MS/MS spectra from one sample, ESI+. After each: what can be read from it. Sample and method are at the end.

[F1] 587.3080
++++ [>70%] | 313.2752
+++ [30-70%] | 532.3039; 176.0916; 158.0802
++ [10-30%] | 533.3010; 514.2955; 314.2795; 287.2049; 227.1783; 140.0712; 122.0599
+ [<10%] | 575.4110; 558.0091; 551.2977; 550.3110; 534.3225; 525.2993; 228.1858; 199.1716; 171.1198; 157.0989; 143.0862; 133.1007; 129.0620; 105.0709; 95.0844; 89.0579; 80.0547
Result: Best ion formula, uncertain: C29H47O12+. A better scan would help confirm this. It comes off at 346 s.

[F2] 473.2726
++++ [>70%] | 473.2730 [C22H42NaO9+ (precursor)]
++ [10-30%] | 319.1348 [C12H24NaO8+]
+ [<10%] | 452.1292; 436.1733; 429.2629; 416.2679; 415.2665; 390.6752; 320.1462; 318.1884; 310.2605; 301.1282; 294.2096; 276.1967; 275.1124 [C12H19O7+]; 241.1807 [C14H25O3+]; 233.1218; 218.2018; 215.1821; 211.1147; 200.1758; 199.1686 [C12H23O2+]; 173.0247; 133.0842; 123.1152; 109.1005 [C8H13+]; 91.0564; 89.0594 [C4H9O2+]
Result: [M+Na]+ of C22H42O9; best candidate, uncertain: CCCCCCCCCC(=O)OCCOCCOCCOCCOCCOCC(=O)O. A better scan would help confirm this. It comes off at 340 s.
Chance of each structure for C22H42O9 [M+Na]+: 62% CCCCCCCCCC(=O)OCCOCCOCCOCCOCCOCC(=O)O | 38% not listed

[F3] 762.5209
++++ [>70%] | 199.1697 [C12H23O2+ (piece *CCOC(=O)CCCCCCCCC)]
+++ [30-70%] | 762.5200 [C36H76NO15+ (precursor)]
++ [10-30%] | 200.1727
+ [<10%] | 745.4937 [C36H73O15+ (NH3 lost)]; 177.1108; 133.0855 [C6H13O3+ (piece *CCOCCOCCO)]; 89.0595 [C4H9O2+ (piece *CCOCCO)]
Result: [M+NH4]+ of C36H72O15, probably CCCCCCCCCC(=O)OCCOCCOCCOCCOCCOCCOCCOCCOCCOCCOCCOCCOCCO. Class: Fatty Acyls. It comes off at 339 s.
Chance of each structure for C36H72O15 [M+NH4]+: 73% CCCCCCCCCC(=O)OCCOCCOCCOCCOCCOCCOCCOCCOCCOCCOCCOCCOCCO | 27% not listed

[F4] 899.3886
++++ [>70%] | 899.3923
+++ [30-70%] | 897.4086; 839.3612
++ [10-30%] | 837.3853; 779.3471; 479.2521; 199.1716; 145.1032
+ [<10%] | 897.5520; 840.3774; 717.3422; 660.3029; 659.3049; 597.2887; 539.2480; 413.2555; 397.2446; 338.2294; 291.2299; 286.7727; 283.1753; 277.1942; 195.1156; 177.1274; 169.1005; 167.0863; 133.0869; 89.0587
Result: Best ion formula, uncertain: C41H64NaO20+. A better scan would help confirm this. It comes off at 343 s.

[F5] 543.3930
++++ [>70%] | 199.1697 [C12H23O2+]
++ [10-30%] | 525.3644; 200.1733
+ [<10%] | 543.3926 [C36H51N2O2+ (precursor)]; 526.3665; 133.0860; 89.0591
Result: Best ion formula, uncertain: C36H51N2O2+. Another ion of the same compound would help confirm this. It comes off at 338 s.

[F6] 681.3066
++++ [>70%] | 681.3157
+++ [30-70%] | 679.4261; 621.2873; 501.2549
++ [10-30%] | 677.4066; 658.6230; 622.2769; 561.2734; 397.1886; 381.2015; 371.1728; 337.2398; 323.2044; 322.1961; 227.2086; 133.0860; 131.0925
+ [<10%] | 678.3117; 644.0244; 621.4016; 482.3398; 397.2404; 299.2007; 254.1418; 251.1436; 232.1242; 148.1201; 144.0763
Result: Losses from the precursor: C2H4O2 to 621.2873. Small ions: 144.0763 C5H10N3O2+. It comes off at 343 s.

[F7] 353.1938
++++ [>70%] | 353.1935 [C17H30NaO6+ (precursor)]
++ [10-30%] | 293.1709 [C15H26NaO4+ (C2H4O2 lost)]; 95.0851 [C7H11+]
+ [<10%] | 351.2176; 338.0051; 332.2063; 332.1531; 331.2984; 331.1967; 294.1732; 292.1986; 277.0098; 273.0768; 271.1859; 255.1058; 234.1575; 233.1499 [C13H22NaO2+]; 200.1577; 199.1729; 177.0172; 151.1465; 131.0854 [C10H11+]; 127.1096; 121.0641 [C8H9O+]; 109.1001; 107.0673; 97.8792; 81.0681
Result: Composition C17H30NaO6+; not identified further. A better scan would help confirm this. It comes off at 336 s.

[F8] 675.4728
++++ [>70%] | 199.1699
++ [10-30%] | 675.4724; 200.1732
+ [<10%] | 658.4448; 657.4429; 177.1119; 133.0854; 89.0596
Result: [M+NH4]+ of C32H64O13; best candidate, uncertain: CCCCCCCCCC(=O)OCCOCCOCCOCCOCCOCCOCCOCCOCCOCCOCCO. What was isolated is the M+1 isotope of that ion. It comes off at 338 s.

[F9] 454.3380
++++ [>70%] | 199.1692 [C12H23O2+ (piece *CCOC(=O)CCCCCCCCC)]
++ [10-30%] | 437.3109 [C22H45O8+ (NH3 lost)]; 200.1741
+ [<10%] | 454.3396 [C22H48NO8+ (precursor)]; 438.3140; 133.0863
Result: [M+NH4]+ of C22H44O8, probably CCCCCCCCCC(=O)OCCOCCOCCOCCOCCOCCO. It comes off at 337 s.
Chance of each structure for C22H44O8 [M+NH4]+: 77% CCCCCCCCCC(=O)OCCOCCOCCOCCOCCOCCO | 23% not listed

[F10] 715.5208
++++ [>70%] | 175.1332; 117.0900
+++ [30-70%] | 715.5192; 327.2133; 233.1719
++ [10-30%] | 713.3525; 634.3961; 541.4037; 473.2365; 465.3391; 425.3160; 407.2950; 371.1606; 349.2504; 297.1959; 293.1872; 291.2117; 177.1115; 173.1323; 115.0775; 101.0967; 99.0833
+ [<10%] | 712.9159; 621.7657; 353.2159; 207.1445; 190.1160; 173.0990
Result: Composition C36H75O13+; not identified further. A better scan would help confirm this. It comes off at 335 s.

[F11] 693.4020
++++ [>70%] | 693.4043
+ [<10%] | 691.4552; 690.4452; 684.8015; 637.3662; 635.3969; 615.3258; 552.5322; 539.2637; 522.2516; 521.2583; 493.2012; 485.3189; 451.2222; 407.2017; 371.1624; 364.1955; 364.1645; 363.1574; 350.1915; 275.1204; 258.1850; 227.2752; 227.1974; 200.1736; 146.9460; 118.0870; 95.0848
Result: Best ion formula, uncertain: C32H62NaO14+. Another ion of the same compound would help confirm this. It comes off at 341 s.

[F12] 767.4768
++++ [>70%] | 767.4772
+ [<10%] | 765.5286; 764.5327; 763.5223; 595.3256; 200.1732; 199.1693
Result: [M+Na]+ of C36H72O15; best candidate, uncertain: CCCCCCCCCC(=O)OCCOCCOCCOCCOCCOCCOCCOCCOCCOCCOCCOCCOCCO. It comes off at 338 s.

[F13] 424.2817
++++ [>70%] | 424.2854 [C20H43NO6P+ (precursor)]
+++ [30-70%] | 252.2675 [C17H34N+]
++ [10-30%] | 253.2724
+ [<10%] | 422.2604; 407.2789; 406.2709 [C20H41NO5P+ (H2O lost)]; 399.1956; 385.1946; 385.1386; 381.2435; 350.2485; 331.2244; 283.1724; 277.0098; 271.2891; 270.2788 [C17H36NO+]; 270.2394; 260.0087; 243.1565; 227.1995 [C14H27O2+]; 199.1656; 198.0495; 156.0107; 155.0059; 142.0606; 120.0449 [C7H6NO+]; 98.9830; 97.1023
Result: Probably LPE O-15:1, C20H42NO6P, as [M+H]+. It comes off at 342 s.

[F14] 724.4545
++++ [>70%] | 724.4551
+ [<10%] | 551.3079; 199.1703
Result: Best ion formula, uncertain: C34H68NaO14+. What was isolated is the M+1 isotope of that ion. It comes off at 339 s.

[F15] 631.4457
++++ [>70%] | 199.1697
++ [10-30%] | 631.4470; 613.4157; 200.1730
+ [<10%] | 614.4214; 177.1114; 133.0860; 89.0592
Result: Candidate ion formulas, none certain: C40H59N2O4+ (77% of fragment height). Small ions: 89.0592 C4H9O2+. It comes off at 339 s.

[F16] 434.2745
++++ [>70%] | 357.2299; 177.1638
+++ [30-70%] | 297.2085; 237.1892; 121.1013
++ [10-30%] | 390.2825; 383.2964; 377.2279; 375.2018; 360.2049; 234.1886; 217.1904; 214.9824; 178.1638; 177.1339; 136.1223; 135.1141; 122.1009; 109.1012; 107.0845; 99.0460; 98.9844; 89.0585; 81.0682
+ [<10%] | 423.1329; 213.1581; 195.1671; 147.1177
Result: Best ion formula, uncertain: C21H40NO8+. It comes off at 345 s.

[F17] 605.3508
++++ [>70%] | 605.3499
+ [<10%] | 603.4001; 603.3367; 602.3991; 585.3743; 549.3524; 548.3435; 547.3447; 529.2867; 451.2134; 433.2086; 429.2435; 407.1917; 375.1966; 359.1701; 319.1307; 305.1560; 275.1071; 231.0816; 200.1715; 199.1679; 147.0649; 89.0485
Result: [M+Na]+ of C28H54O12, probably CCCCCCCCCC(=O)OCCOCCOCCOCCOCCOCCOCCOCCOCC(=O)O. It comes off at 340 s.

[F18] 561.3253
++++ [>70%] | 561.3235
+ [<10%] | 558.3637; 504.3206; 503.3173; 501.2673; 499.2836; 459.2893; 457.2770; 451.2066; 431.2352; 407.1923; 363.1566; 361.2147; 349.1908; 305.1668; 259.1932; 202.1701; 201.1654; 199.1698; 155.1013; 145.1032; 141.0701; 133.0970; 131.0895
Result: [M+Na]+ of C26H50O11; best candidate, uncertain: CCCCCCCCCC(=O)OCCOCCOCCOCCOCCOCCOCCOCC(=O)O. It comes off at 340 s.

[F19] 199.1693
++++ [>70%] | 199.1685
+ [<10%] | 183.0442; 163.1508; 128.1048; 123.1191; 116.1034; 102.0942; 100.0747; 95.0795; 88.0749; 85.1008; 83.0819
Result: C12H23O2+; most likely C12H22O2 as [M+H]+. No structure assigned. It comes off at 337 s.

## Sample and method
Sample origin: Homo sapiens
Instrument: maXis impact HD
Study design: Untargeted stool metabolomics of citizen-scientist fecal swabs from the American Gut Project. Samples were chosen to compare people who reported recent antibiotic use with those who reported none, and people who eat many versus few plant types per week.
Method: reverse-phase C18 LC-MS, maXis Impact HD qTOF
Material: stool (fecal swab)
Extract: 90% ethanol-water
Dataset: American Gut Phase 1 - Metabolomics
Keywords: human, stool, fecal, metabolome
